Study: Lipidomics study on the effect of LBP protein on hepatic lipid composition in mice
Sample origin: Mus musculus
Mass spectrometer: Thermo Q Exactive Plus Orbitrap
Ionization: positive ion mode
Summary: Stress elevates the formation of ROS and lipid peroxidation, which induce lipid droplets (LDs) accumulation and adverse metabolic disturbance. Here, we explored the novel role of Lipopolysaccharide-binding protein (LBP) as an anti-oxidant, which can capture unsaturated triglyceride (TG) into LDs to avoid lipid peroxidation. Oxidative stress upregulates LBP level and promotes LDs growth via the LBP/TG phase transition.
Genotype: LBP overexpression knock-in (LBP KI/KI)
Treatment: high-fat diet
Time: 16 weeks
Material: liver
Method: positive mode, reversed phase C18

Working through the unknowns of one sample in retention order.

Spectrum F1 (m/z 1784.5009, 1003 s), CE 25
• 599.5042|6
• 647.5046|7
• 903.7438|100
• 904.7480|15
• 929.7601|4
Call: Composition C114H200NaO12+; not identified further. Another ion of the same compound would help confirm this. Some main peaks are unassigned, so the spectrum may be mixed.

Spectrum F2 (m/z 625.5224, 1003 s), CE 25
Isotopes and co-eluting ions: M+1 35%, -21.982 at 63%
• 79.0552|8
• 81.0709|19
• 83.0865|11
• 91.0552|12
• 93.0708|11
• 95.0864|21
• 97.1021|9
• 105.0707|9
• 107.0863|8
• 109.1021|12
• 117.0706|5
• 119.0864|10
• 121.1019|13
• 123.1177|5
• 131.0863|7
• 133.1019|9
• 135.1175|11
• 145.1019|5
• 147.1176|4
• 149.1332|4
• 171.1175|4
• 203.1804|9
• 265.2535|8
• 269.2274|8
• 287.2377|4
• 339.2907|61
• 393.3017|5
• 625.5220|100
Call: Composition C41H69O4+; not identified further. Class: Glycerolipids. (p = 0.98).
Assigned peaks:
  79.0552 C6H7+
  81.0709 C6H9+
  83.0865 C6H11+
  91.0552 C7H7+
  93.0708 C7H9+
  95.0864 C7H11+
  97.1021 C7H13+
  105.0707 C8H9+
  107.0863 C8H11+
  109.1021 C8H13+
  117.0706 C9H9+
  119.0864 C9H11+
  121.1019 C9H13+
  123.1177 C9H15+
  131.0863 C10H11+
  133.1019 C10H13+
  135.1175 C10H15+
  145.1019 C11H13+
  147.1176 C11H15+
  149.1332 C11H17+
  171.1175 C13H15+
  203.1804 C15H23+
  393.3017 C24H41O4+
  625.5220 precursor

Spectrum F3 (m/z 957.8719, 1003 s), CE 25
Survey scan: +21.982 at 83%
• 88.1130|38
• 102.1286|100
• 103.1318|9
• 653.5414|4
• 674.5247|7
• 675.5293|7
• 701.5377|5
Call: Ion formula probably C61H114NO6+. What was isolated is the M+1 isotope of that ion. (p = 0.73)

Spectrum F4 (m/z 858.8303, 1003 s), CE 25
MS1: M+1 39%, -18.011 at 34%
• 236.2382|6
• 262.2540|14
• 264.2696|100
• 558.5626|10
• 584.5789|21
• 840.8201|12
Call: Ion formula probably C56H108NO4+.

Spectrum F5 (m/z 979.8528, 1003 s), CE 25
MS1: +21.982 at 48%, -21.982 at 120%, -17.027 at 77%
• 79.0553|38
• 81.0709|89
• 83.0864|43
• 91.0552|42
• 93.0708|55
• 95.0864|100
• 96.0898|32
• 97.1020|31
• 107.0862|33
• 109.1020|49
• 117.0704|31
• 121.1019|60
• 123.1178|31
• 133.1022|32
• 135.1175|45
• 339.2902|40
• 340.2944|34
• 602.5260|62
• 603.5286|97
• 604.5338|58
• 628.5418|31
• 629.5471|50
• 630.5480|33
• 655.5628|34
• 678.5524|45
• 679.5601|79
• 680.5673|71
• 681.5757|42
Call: Composition C63H112NO6+; not identified further. Class: Glycerolipids. What was isolated is the M+1 isotope of that ion. (p = 0.98)

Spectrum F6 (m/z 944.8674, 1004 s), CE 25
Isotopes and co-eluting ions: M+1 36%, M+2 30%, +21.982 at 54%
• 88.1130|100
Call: Ion formula probably C60H114NO6+. (p = 0.82)

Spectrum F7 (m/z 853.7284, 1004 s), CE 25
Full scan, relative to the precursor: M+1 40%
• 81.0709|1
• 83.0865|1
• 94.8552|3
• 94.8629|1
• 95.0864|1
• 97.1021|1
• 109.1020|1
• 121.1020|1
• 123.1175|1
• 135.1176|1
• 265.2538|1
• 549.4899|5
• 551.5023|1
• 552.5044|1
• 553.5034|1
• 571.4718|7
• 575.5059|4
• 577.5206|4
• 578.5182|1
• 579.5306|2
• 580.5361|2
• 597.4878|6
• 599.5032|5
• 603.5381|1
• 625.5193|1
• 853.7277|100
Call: Composition C53H98NaO6+; not identified further. Class: Glycerolipids. (p = 0.96).
Assigned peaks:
  81.0709 C6H9+
  83.0865 C6H11+
  95.0864 C7H11+
  97.1021 C7H13+
  109.1020 C8H13+
  121.1020 C9H13+
  123.1175 C9H15+
  135.1176 C10H15+
  265.2538 C18H33O+
  549.4899 C33H66NaO4+
  553.5034 C38H65O2+
  577.5206 C35H70NaO4+
  597.4878 C37H66NaO4+
  625.5193 C39H70NaO4+
  853.7277 precursor

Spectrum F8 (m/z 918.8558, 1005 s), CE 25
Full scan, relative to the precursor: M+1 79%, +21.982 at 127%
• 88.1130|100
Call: Ion formula probably C58H112NO6+. (p = 0.75)

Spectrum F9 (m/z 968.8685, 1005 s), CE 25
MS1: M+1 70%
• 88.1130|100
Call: Ion formula probably C62H114NO6+. Class: Glycerolipids. (p = 0.72)

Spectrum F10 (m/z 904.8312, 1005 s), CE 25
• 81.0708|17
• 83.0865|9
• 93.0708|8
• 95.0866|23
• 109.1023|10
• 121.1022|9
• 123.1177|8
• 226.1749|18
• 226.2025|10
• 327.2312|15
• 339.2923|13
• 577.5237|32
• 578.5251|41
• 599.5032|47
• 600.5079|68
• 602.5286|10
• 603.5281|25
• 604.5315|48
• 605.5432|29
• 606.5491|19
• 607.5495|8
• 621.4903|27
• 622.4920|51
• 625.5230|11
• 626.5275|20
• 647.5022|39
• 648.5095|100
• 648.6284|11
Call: Fragments with one fitting formula: 123.1177 C9H15+, 121.1022 C9H13+, 109.1023 C8H13+, 95.0866 C7H11+, 93.0708 C7H9+, 83.0865 C6H11+, 81.0708 C6H9+. No confident formula. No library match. The spectrum may be mixed.

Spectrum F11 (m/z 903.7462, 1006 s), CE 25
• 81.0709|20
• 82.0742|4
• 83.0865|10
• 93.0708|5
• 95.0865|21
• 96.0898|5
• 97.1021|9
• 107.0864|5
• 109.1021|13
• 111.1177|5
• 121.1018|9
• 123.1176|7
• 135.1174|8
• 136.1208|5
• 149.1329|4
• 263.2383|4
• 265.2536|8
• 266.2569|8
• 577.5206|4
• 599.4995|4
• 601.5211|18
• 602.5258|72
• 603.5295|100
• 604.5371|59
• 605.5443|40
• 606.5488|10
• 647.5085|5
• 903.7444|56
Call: Ion formula probably C57H100NaO6+. The spectrum may be mixed.

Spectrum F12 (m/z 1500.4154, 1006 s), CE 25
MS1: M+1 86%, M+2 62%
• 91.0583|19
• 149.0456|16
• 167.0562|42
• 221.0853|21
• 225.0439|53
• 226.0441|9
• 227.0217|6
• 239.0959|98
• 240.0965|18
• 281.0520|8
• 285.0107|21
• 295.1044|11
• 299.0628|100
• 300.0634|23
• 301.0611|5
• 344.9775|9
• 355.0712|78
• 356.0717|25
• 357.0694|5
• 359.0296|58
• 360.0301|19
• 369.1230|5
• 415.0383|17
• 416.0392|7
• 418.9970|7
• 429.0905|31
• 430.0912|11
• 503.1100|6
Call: Likely siloxane background ion. (p = 0.95)

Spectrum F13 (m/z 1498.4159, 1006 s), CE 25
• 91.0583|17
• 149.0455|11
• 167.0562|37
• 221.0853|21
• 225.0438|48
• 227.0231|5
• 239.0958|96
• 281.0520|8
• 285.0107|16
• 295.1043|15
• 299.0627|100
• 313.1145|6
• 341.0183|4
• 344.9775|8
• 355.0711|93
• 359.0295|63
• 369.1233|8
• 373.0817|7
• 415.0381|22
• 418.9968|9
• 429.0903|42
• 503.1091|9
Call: Likely siloxane background ion. (p = 0.95)

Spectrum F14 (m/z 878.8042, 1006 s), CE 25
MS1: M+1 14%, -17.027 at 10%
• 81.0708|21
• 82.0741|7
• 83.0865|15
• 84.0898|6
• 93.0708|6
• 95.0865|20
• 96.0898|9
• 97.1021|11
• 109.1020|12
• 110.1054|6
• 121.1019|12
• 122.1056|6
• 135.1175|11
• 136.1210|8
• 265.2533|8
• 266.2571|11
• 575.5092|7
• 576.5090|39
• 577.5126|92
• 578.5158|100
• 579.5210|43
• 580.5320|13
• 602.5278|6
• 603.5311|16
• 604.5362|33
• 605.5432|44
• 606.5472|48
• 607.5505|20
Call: Fragments with one fitting formula: 135.1175 C10H15+, 121.1019 C9H13+, 109.1020 C8H13+, 97.1021 C7H13+, 95.0865 C7H11+, 93.0708 C7H9+, 83.0865 C6H11+, 81.0708 C6H9+. No confident formula. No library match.

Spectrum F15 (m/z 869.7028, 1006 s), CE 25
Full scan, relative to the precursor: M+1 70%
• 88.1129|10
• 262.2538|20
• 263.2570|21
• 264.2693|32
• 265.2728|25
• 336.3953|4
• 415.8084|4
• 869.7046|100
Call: Composition C53H98KO6+; not identified further. Another ion of the same compound would help confirm this. Some main peaks are unassigned, so the spectrum may be mixed.
